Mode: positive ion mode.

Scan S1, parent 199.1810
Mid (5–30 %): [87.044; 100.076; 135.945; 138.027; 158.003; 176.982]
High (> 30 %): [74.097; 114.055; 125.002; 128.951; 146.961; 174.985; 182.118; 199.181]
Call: Likely formula C11H22N2O ([M+H]+, ion C11H23N2O+). Much of the strong signal is not assigned to this ion. Retention 0.3 min.

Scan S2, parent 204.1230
Low (≤ 5 %): [84.044 [C4H6NO+]; 102.970; 187.115]
Mid (5–30 %): [60.045 [C2H6NO+]; 84.960; 126.055 [C6H8NO2+ (C3H10O2 lost)]; 128.951; 138.055 [C7H8NO2+ (C2H10O2 lost)]; 162.974; 169.105; 180.984; 204.123 [C9H18NO4+ precursor]]
High (> 30 %): [168.102 [C9H14NO2+ (2 H2O lost)]; 186.113 [C9H16NO3+ (H2O lost)]]
Call: Ion formula C9H18NO4+; adduct and structure open. Likely class: Carboxylic acids and derivatives. A better scan would help confirm this. (p = 0.93). Retention 0.3 min.

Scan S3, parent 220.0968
Low (≤ 5 %): [150.091; 174.985; 178.086 [C10H12NO2+ (C2H2O lost)]; 193.105]
Mid (5–30 %): [90.977; 192.102 [C11H14NO2+ (CO lost)]]
High (> 30 %): [220.097 [C12H14NO3+ precursor]]
Call: Tentative composition C12H14NO3+. (p = 0.83). Retention 0.5 min.

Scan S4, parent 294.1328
Low (≤ 5 %): [219.122; 263.110; 276.145]
Mid (5–30 %): [90.977; 146.096 [C10H12N+]; 174.128 [C12H16N+]; 190.086 [C11H12NO2+]; 193.105; 216.101 [C13H14NO2+ (C2H6O3 lost)]; 218.117 [C13H16NO2+ (C2H4O3 lost)]; 244.096 [C14H14NO3+ (CH6O2 lost)]]
High (> 30 %): [192.102 [C11H14NO2+]; 262.107 [C14H16NO4+ (CH4O lost)]; 294.133 [C15H20NO5+ precursor]]
Call: Tentative composition C15H20NO5+. The call may need more than this one scan. (p = 0.59). Retention 0.4 min.

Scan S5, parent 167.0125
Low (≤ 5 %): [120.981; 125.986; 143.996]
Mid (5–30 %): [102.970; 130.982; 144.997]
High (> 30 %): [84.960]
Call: Reads as inorganic or metal-containing ion. (p = 0.80). Retention 0.3 min.

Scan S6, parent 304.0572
Mid (5–30 %): [90.977; 233.076; 261.072]
High (> 30 %): [232.073 [C14H11NNaO+ (C2O3 lost)]; 260.068 [C15H11NNaO2+ (CO2 lost)]]
Call: Tentative composition C16H11NNaO4+. (p = 0.57). Retention 0.5 min.
Ranked candidates for C16H11NO4 [M+Na]+: O=C(O)C(=O)N1c2ccccc2CC(=O)c2ccccc21 (in silico), p=0.06; O=C(O)C(=O)N1c2ccccc2C2OC2c2ccccc21 (in silico), p=0.04; something else, p=0.90

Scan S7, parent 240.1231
Low (≤ 5 %): [57.070; 84.960; 102.063; 121.101; 133.086; 158.155; 164.106; 194.943]
Mid (5–30 %): [59.050 [C3H7O+]; 89.060 [C4H9O2+]; 208.097 [C11H14NO3+ (CH4O lost)]; 209.090]
High (> 30 %): [101.060 [C5H9O2+]; 240.123 [C12H18NO4+ precursor]]
Call: Ion formula C12H18NO4+; adduct and structure open. A better scan would help confirm this. (p = 0.93). Retention 0.4 min.

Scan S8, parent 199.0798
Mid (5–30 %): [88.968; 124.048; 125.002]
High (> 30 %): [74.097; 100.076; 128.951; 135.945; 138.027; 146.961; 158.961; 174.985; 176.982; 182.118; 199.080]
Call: Tentative composition C5H12N4NaO3+. Much of the strong signal is not assigned to this ion. Retention 0.4 min.

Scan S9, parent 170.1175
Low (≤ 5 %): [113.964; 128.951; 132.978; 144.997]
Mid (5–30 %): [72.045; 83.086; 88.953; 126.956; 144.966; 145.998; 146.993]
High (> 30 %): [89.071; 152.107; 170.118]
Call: Tentative composition C9H16NO2+. Retention 0.3 min.

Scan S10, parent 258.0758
Low (≤ 5 %): [84.960; 168.081; 212.070; 234.952]
Mid (5–30 %): [215.090; 258.075 [C14H12NO4+ precursor]]
High (> 30 %): [140.068; 214.086 [C13H12NO2+ (CO2 lost)]]
Call: Tentative composition C14H12NO4+. (p = 0.80). Retention 0.4 min.

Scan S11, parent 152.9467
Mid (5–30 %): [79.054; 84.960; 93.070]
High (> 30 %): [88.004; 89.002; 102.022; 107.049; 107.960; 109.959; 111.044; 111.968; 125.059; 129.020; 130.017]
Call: Formula: undetermined. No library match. Retention 0.3 min.

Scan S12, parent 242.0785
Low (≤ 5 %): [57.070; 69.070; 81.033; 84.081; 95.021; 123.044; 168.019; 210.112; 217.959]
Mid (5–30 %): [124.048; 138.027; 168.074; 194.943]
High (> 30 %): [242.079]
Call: Tentative composition C9H17KNO4+. This ion alone may not settle the call. Retention 0.5 min.

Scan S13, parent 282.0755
Low (≤ 5 %): [182.060; 210.091 [C14H12NO+ (C2O3 lost)]]
Mid (5–30 %): [210.055 [C13H8NO2+ (C3H4O2 lost)]; 239.089]
High (> 30 %): [238.086 [C15H12NO2+ (CO2 lost)]; 282.075 [C16H12NO4+ precursor]]
Call: Likely formula C16H11NO4 ([M+H]+, ion C16H12NO4+). (p = 0.82). Retention 0.5 min.

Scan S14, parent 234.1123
Low (≤ 5 %): [84.960; 87.044 [C4H7O2+]; 101.060 [C5H9O2+]; 113.964; 131.070 [C6H11O3+]; 156.102; 160.112 [C11H14N+ (C2H2O3 lost)]; 166.982; 179.107 [C11H15O2+ (C2HNO lost)]; 188.071 [C11H10NO2+ (C2H6O lost)]; 210.953]
Mid (5–30 %): [71.049 [C4H7O+]; 206.118 [C12H16NO2+ (CO lost)]]
High (> 30 %): [234.113 [C13H16NO3+ precursor]]
Call: Tentative composition C13H16NO3+. (p = 0.82). Retention 0.4 min.

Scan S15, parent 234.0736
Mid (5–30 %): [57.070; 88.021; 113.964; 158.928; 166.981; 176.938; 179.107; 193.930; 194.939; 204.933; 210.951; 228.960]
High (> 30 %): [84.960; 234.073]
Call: Ion formula C10H13NNaO4+; adduct and structure open. This ion alone may not settle the call. Much of the strong signal is not assigned to this ion. Retention 0.5 min.

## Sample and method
Organism: Mus musculus
Acquired on: Q Exactive
Run type: standard
Strain: C57BL/6N
Material: feces
Method: C18 UHPLC, Q Exactive, positive mode
Title: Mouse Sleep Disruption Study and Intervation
Keywords: Sleep Disruption
